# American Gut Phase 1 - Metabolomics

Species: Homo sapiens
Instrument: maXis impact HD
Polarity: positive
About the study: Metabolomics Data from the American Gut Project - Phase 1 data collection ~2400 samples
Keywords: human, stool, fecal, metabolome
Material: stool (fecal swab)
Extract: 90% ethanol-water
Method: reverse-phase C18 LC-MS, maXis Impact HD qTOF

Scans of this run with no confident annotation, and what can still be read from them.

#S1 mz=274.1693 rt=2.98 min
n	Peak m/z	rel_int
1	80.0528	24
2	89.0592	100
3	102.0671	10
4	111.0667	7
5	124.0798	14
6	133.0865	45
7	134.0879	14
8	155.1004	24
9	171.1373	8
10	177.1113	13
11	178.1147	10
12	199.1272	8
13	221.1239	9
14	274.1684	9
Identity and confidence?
No confident formula. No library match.

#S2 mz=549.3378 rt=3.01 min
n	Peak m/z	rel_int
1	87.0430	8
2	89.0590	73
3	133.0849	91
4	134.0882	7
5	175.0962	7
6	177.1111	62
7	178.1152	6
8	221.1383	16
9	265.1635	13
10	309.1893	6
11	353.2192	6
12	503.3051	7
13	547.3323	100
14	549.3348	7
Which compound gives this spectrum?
Small ions: 89.0590 C4H9O2+, 87.0430 C4H7O2+. No confident formula. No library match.

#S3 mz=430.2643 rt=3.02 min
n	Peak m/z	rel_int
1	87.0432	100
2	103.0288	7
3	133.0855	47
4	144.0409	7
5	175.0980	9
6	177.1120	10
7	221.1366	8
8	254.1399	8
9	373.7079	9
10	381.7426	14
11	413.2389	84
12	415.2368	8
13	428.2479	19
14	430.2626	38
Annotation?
Neutral losses: NH3 to 413.2389. Small ions: 87.0432 C4H7O2+. No confident formula. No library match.

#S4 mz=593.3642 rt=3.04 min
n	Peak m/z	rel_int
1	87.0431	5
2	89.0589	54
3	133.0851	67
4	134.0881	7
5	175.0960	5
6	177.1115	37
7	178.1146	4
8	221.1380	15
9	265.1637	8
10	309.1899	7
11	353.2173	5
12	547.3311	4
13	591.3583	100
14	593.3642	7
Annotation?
Small ions: 89.0589 C4H9O2+, 87.0431 C4H7O2+. No confident formula. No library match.

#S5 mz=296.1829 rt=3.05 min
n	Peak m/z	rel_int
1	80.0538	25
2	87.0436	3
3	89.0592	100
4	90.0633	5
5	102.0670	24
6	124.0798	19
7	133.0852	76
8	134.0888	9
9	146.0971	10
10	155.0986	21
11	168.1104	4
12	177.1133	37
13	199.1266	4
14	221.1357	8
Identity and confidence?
Small ions: 89.0592 C4H9O2+. No confident formula. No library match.

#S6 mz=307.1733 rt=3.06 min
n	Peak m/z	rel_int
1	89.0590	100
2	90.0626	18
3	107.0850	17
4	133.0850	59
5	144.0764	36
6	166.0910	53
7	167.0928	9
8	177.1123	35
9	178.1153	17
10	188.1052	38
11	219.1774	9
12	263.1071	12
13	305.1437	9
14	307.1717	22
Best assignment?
Small ions: 107.0850 C8H11+, 89.0590 C4H9O2+. No confident formula. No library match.

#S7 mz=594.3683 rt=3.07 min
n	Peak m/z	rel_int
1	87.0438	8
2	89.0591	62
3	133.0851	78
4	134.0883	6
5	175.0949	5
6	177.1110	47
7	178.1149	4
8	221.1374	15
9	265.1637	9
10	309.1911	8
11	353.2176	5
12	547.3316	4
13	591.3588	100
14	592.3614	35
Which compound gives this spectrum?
C25H56NO14+; most likely C25H52O14 as [M+NH4]+. No structure assigned. Estimated probability 0.89.
Peak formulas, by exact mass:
87.0438 C4H7O2+
89.0591 C4H9O2+
133.0851 C6H13O3+
221.1374 C10H21O5+
265.1637 C12H25O6+
309.1911 C14H29O7+
547.3316 C24H51O13+ (CH5NO lost)
Ranked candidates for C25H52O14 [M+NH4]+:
0.08 OCCOCCOCCOCCOCCOCCOCCOCCOCCOCCOCCOCCOCO (in silico)
0.05 OCCOCCOCCOCCOCCOCCOCCOCCOCCOCCOCCOCC(O)CO (in silico)
0.87 none of these

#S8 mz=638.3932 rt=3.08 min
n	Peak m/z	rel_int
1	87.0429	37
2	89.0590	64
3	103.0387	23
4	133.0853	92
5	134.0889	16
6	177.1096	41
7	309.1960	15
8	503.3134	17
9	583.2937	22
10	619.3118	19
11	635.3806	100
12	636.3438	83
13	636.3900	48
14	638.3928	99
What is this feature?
C27H60NO15+; most likely C27H56O15 as [M+NH4]+. No structure assigned.

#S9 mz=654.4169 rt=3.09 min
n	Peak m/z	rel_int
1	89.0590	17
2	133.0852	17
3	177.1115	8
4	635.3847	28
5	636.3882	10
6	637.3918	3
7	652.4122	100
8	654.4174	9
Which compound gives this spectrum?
[M+NH4]+ of C28H58O15; best candidate, uncertain: HO-PEG14-OH, OCCOCCOCCOCCOCCOCCOCCOCCOCCOCCOCCOCCOCCOCCO. What was isolated is the M+2 isotope of that ion. Estimated probability 0.67.

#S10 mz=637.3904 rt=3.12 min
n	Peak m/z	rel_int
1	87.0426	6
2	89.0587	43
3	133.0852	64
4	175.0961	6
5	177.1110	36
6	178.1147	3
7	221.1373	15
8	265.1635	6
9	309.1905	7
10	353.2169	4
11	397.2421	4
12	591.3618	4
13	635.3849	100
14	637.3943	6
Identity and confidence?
Tentative composition C28H59O15+. What was isolated is the M+2 isotope of that ion. Estimated probability 0.51.

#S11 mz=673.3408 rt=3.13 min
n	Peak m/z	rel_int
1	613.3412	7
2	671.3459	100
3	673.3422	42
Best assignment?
Tentative composition C28H58KO15+. Another ion of the same compound would help confirm this. Some main peaks are unassigned, so the spectrum may be mixed.

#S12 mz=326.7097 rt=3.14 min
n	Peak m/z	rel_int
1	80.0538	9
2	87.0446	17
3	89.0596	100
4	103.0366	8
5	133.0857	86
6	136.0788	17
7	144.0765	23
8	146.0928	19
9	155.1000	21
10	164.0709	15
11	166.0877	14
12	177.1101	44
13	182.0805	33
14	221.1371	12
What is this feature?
Small ions: 89.0596 C4H9O2+, 87.0446 C4H7O2+. No confident formula. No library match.

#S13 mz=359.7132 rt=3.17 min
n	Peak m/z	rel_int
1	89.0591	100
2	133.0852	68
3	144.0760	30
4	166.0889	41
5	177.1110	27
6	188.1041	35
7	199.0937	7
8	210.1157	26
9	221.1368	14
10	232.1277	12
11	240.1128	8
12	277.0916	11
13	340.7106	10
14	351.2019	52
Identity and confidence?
Small ions: 144.0760 C5H10N3O2+, 89.0591 C4H9O2+. No confident formula. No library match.

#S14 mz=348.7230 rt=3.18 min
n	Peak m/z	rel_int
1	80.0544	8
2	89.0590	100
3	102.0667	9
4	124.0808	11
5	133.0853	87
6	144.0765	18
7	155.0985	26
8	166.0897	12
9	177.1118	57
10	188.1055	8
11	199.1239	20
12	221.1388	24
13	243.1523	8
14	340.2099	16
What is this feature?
Small ions: 89.0590 C4H9O2+. No confident formula. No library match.

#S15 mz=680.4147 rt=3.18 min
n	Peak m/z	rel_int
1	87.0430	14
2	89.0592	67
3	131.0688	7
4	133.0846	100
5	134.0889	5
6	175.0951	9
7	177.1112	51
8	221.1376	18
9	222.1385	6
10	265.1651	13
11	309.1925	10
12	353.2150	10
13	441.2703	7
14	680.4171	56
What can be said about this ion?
Small ions: 89.0592 C4H9O2+, 87.0430 C4H7O2+. No confident formula. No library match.

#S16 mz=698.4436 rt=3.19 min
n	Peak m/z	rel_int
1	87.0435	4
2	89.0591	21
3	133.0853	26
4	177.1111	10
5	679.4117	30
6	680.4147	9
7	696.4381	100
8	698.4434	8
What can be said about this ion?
[M+NH4]+ of C30H62O16; best candidate, uncertain: HO-PEG15-OH, OCCOCCOCCOCCOCCOCCOCCOCCOCCOCCOCCOCCOCCOCCOCCO. What was isolated is the M+2 isotope of that ion. Estimated probability 0.60.

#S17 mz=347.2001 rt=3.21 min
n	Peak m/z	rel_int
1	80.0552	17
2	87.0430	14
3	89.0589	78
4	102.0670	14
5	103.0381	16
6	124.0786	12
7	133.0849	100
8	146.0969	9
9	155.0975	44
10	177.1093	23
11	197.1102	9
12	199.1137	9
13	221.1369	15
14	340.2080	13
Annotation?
Small ions: 146.0969 C10H12N+, 103.0381 C4H7O3+, 89.0589 C4H9O2+, 87.0430 C4H7O2+. No confident formula. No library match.

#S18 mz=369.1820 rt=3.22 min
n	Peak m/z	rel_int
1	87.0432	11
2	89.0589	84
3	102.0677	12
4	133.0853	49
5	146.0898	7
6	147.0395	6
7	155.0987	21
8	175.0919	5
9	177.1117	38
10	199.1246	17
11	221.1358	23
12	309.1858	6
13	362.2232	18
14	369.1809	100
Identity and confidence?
Tentative composition C21H25N2O4+. A better scan would help confirm this. Estimated probability 0.83.
Peak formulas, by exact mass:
87.0432 C4H7O2+
147.0395 C4H7N2O4+
369.1809 C21H25N2O4+ (precursor)

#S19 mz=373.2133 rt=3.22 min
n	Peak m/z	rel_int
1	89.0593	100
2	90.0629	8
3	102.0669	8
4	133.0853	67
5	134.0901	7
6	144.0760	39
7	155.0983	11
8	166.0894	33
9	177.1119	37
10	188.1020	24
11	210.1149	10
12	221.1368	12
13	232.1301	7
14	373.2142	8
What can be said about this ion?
Probably not a sample metabolite as such: magnesium adduct ion, MgC11H33N4O8+. Estimated probability 0.58.

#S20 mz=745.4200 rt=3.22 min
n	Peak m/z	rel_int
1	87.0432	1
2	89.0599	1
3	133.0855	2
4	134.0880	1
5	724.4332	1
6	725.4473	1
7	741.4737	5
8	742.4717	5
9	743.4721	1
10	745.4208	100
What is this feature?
Tentative composition C32H66NaO17+. A better scan would help confirm this.

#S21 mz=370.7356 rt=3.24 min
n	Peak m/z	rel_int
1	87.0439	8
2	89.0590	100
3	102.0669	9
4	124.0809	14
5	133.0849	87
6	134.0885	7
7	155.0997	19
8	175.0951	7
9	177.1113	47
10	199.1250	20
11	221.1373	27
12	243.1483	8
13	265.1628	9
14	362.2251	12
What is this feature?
Small ions: 89.0590 C4H9O2+, 87.0439 C4H7O2+. No confident formula. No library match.

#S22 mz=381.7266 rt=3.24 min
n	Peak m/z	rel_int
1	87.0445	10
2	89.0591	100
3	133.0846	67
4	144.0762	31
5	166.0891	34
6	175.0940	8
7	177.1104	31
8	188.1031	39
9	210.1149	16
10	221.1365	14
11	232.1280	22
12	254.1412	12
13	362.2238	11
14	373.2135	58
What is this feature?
Small ions: 144.0762 C5H10N3O2+, 89.0591 C4H9O2+, 87.0445 C4H7O2+. No confident formula. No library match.

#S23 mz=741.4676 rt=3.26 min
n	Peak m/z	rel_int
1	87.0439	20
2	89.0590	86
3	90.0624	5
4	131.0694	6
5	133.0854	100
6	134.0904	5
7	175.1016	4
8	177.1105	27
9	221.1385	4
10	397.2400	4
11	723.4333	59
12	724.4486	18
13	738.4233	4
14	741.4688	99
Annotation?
Small ions: 89.0590 C4H9O2+, 87.0439 C4H7O2+. No confident formula. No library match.

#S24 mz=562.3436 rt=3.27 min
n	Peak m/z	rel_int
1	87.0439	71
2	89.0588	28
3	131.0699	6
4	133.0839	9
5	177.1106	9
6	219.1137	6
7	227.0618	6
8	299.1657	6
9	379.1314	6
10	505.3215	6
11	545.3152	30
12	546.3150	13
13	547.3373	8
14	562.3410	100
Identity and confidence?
Tentative composition C24H52NO13+. Estimated probability 0.60.
Peak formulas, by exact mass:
87.0439 C4H7O2+
89.0588 C4H9O2+
131.0699 C6H11O3+
545.3152 C24H49O13+ (NH3 lost)
562.3410 C24H52NO13+ (precursor)

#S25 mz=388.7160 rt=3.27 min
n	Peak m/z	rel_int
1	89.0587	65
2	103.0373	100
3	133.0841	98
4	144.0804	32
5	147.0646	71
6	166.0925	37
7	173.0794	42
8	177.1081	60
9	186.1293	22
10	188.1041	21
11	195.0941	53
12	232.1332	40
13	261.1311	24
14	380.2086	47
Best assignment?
Small ions: 144.0804 C10H10N+, 89.0587 C4H9O2+. No confident formula. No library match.

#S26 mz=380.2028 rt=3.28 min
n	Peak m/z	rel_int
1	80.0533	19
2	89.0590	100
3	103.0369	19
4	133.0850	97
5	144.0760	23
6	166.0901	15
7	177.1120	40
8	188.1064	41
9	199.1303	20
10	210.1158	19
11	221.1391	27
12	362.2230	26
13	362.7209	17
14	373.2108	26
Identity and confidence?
Probably not a sample metabolite as such: magnesium adduct ion, MgC17H30N3O5+. Estimated probability 0.62.

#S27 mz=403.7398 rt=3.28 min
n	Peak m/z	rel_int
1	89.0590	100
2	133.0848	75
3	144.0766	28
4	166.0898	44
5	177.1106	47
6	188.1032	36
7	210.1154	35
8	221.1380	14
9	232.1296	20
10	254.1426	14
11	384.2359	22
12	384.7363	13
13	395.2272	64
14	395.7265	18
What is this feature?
Small ions: 89.0590 C4H9O2+. No confident formula. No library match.

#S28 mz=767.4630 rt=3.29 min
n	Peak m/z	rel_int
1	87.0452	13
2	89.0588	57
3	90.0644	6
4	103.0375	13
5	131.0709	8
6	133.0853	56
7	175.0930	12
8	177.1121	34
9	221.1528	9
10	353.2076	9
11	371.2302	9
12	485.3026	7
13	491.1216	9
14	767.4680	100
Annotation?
Small ions: 131.0709 C6H11O3+, 89.0588 C4H9O2+. No confident formula. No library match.

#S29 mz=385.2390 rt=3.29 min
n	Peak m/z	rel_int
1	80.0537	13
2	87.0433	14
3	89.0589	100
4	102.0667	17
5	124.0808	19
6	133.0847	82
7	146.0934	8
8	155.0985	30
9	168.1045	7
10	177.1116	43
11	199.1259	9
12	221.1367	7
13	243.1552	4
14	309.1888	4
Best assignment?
Small ions: 89.0589 C4H9O2+, 87.0433 C4H7O2+. No confident formula. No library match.
